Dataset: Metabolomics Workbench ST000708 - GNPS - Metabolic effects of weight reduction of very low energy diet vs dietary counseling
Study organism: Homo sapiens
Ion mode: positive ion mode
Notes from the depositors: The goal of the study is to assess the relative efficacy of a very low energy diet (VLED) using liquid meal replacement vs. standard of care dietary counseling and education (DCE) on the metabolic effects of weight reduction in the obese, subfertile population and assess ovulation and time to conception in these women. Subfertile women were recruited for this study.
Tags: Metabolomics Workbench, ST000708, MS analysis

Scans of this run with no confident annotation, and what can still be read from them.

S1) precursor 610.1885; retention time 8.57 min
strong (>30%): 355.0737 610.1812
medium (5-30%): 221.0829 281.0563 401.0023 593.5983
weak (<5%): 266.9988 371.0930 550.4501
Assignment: Reads as siloxane background ion. Estimated probability 0.95.

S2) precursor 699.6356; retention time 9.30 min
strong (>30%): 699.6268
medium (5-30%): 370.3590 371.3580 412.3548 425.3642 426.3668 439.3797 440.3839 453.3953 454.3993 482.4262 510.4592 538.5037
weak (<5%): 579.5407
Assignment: Tentative composition C42H84NO6+. What was isolated is the M+1 isotope of that ion.

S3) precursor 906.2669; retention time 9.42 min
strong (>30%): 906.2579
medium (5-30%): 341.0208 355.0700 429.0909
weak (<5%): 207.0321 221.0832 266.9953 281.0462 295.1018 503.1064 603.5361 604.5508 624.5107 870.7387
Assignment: Reads as siloxane background ion. Estimated probability 0.95.

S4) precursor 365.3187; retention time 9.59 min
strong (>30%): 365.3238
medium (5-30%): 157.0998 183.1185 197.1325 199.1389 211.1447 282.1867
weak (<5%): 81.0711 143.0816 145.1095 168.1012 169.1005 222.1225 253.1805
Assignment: Fragments with one fitting formula: 169.1005 C13H13+.

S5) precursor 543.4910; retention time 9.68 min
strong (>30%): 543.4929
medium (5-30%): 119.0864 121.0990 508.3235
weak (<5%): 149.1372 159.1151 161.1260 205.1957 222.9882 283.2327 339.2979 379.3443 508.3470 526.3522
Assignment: Unassigned.

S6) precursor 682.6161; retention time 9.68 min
strong (>30%): 369.3502 [C27H45+]
medium (5-30%): 297.2413 [C18H33O3+] 665.5857 [C45H77O3+ loss of NH3] 682.6129 [precursor]
weak (<5%): 279.2331 665.4588
Assignment: Likely the lipid CE 18:2;O (C45H76O3, [M+NH4]+). This scan alone may not settle the call. Estimated probability 0.79.

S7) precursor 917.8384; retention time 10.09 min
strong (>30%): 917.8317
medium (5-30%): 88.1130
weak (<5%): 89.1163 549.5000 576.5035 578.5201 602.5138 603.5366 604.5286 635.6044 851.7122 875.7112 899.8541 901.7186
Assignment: Ion formula C58H110NO6+; adduct and structure open. What was isolated is the M+1 isotope of that ion. Estimated probability 0.92.

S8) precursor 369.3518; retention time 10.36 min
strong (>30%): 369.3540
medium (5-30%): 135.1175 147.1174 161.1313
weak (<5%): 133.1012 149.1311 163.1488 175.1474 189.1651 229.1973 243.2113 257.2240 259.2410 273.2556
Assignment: Fragments with one fitting formula: 163.1488 C12H19+, 147.1174 C11H15+, 135.1175 C10H15+, 133.1012 C10H13+.

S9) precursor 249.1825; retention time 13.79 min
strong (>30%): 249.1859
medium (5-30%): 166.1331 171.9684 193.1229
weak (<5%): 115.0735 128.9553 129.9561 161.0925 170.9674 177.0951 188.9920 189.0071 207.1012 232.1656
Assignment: Fragments with one fitting formula: 166.1331 C9H16N3+.

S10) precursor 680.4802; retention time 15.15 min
strong (>30%): 663.4525 [C42H64O4P+ loss of NH3]
medium (5-30%): 495.2667 [C30H40O4P+ loss of C12H27N] 551.3316 607.3909 [C38H56O4P+ loss of C4H11N] 680.4800 [precursor]
Assignment: [M+NH4]+ of C42H63O4P, probably Tris(2,4-di-tert-butylphenyl)phosphate, CC(C)(C)c1ccc(OP(=O)(Oc2ccc(C(C)(C)C)cc2C(C)(C)C)Oc2ccc(C(C)(C)C)cc2C(C)(C)C)c(C(C)(C)C)c1. Likely class: Organic phosphoric acids and derivatives. Estimated probability 0.73.
Possible structures for C42H63O4P [M+NH4]+ (probability): Tris(2,4-di-tert-butylphenyl)phosphate, CC(C)(C)c1ccc(OP(=O)(Oc2ccc(C(C)(C)C)cc2C(C)(C)C)Oc2ccc(C(C)(C)C)cc2C(C)(C)C)c(C(C)(C)C)c1 (73%); tris(3,5-ditert-butylphenyl) phosphate, CC(C)(C)c1cc(OP(=O)(Oc2cc(C(C)(C)C)cc(C(C)(C)C)c2)Oc2cc(C(C)(C)C)cc(C(C)(C)C)c2)cc(C(C)(C)C)c1 (4%); not listed (23%)

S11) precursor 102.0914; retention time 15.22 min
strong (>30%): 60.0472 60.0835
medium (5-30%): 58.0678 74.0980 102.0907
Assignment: Tentative composition C5H12NO+. Some main peaks are unassigned, so the spectrum may be mixed.

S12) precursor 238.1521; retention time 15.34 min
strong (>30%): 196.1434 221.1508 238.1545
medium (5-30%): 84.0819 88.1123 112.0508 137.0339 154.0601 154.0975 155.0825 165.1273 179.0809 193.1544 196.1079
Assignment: Fragments with one fitting formula: 154.0601 C6H8N3O2+, 88.1123 C5H14N+.

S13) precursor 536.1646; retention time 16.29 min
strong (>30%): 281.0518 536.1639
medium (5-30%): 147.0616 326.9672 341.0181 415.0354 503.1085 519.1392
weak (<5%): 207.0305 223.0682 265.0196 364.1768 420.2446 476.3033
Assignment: Reads as siloxane background ion. Estimated probability 0.95.

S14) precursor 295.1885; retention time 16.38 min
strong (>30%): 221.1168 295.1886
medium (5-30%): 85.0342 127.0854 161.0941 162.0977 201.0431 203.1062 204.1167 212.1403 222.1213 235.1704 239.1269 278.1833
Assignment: No confident match or formula.

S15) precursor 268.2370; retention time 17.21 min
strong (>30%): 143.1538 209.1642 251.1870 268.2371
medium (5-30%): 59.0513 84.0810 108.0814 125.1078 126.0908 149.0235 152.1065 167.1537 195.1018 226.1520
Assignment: Fragments with one fitting formula: 167.1537 C10H19N2+, 143.1538 C8H19N2+, 125.1078 C7H13N2+, 108.0814 C7H10N+, 84.0810 C5H10N+. Possible markers: 84.0810 (lysine or pipecolate immonium).
